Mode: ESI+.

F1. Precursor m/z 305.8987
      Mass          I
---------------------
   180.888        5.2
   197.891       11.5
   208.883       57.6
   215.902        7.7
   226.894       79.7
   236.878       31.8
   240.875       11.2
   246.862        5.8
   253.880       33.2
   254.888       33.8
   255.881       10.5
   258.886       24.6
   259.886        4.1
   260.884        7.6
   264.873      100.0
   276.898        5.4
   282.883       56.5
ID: Likely inorganic or metal-containing ion. (p = 0.80). It comes off at 499 s.

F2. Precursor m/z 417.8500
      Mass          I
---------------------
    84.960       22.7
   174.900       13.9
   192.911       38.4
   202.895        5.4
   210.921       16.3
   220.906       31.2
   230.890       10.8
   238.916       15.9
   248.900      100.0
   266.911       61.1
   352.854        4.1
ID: Likely inorganic or metal-containing ion. (p = 0.80). It comes off at 499 s.

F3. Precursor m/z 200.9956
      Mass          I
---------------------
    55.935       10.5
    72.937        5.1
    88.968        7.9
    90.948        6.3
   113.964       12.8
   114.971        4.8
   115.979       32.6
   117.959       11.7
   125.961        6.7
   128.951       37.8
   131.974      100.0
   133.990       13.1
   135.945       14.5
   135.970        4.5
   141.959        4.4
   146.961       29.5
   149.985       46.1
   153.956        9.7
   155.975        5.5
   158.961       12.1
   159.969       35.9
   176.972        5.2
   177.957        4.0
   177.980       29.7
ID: Likely inorganic or metal-containing ion. (p = 0.80). It comes off at 499 s.

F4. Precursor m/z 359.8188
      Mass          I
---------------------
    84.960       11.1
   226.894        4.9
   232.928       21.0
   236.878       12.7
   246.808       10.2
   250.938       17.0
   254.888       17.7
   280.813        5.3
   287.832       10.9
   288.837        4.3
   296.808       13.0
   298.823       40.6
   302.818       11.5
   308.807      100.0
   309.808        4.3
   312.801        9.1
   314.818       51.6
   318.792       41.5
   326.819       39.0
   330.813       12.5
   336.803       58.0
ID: Likely inorganic or metal-containing ion. (p = 0.80). It comes off at 500 s.

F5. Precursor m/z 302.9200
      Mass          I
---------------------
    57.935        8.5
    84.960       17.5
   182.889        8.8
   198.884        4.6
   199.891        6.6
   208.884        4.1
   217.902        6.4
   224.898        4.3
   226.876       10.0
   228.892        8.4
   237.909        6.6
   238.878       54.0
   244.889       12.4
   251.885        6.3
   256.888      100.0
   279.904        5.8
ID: Likely inorganic or metal-containing ion. (p = 0.80). It comes off at 500 s.

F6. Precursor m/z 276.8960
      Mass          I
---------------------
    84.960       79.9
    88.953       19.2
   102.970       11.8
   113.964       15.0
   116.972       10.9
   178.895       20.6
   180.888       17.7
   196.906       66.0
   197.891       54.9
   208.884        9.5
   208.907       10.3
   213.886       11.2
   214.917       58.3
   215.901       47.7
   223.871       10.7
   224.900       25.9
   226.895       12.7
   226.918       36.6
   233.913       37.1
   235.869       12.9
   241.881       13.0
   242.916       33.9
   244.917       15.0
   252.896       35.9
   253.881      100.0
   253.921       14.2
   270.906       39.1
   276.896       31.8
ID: Likely inorganic or metal-containing ion. (p = 0.80). It comes off at 500 s.

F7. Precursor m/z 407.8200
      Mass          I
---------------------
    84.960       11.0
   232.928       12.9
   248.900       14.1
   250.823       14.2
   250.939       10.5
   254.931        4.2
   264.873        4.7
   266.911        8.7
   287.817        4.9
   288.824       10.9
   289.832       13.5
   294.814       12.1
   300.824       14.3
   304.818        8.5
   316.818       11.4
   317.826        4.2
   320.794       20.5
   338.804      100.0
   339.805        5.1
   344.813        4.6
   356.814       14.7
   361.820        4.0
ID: Likely inorganic or metal-containing ion. (p = 0.80). It comes off at 500 s.

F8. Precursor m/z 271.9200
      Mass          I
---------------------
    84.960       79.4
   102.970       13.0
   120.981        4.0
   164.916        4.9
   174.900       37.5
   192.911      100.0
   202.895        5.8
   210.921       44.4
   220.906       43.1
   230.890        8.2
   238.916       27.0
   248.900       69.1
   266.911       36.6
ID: Likely inorganic or metal-containing ion. (p = 0.80). It comes off at 501 s.

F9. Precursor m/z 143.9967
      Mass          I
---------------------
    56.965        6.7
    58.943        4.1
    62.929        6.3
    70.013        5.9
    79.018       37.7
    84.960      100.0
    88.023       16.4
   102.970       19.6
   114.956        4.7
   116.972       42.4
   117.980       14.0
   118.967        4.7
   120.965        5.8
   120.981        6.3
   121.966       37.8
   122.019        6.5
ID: Likely inorganic or metal-containing ion. (p = 0.80). It comes off at 501 s.

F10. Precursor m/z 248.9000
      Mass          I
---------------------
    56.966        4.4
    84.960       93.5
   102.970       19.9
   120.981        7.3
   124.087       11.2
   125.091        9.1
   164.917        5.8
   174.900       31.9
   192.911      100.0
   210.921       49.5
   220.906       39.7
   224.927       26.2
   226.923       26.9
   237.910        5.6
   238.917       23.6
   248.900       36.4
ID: Likely inorganic or metal-containing ion. (p = 0.80). It comes off at 501 s.

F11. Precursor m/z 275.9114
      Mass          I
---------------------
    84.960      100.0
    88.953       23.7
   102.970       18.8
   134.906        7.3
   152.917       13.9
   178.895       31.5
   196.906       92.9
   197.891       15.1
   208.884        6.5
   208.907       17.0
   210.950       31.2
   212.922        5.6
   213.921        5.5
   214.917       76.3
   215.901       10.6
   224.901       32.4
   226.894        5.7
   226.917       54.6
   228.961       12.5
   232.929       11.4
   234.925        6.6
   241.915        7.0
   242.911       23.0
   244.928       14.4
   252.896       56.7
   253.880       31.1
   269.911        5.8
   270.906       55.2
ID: Likely inorganic or metal-containing ion. (p = 0.80). It comes off at 502 s.

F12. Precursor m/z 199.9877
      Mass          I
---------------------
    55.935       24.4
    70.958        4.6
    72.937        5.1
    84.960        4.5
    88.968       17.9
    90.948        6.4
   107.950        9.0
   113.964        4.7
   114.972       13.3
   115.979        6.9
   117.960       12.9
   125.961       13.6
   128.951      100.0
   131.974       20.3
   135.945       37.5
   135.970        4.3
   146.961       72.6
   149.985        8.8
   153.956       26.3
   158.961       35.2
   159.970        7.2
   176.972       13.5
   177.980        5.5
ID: Likely inorganic or metal-containing ion. (p = 0.80). It comes off at 502 s.

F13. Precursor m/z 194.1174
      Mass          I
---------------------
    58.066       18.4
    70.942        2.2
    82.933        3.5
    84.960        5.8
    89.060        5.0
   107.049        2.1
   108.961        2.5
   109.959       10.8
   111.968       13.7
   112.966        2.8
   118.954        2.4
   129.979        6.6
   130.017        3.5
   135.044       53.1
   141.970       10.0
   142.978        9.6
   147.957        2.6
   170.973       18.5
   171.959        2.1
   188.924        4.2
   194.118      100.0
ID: The ion is C11H16NO2+. It comes off at 502 s.

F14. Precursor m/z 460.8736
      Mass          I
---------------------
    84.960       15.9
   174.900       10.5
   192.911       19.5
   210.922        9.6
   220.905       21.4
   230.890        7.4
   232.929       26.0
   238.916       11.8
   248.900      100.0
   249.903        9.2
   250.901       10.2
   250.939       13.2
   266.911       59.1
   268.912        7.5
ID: Likely inorganic or metal-containing ion. (p = 0.80). It comes off at 502 s.

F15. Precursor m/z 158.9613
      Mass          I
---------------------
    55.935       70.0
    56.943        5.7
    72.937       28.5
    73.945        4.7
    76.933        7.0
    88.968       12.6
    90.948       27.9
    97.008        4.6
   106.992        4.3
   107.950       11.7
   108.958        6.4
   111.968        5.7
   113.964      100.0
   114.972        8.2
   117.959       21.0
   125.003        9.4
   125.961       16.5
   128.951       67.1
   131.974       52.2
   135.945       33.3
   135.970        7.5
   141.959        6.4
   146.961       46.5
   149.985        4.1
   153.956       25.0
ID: Likely inorganic or metal-containing ion. (p = 0.80). It comes off at 503 s.

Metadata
Mass spectrometer: Q Exactive
Run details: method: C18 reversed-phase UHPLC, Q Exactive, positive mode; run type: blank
Project: EMP 500 Metabolomics
Tags: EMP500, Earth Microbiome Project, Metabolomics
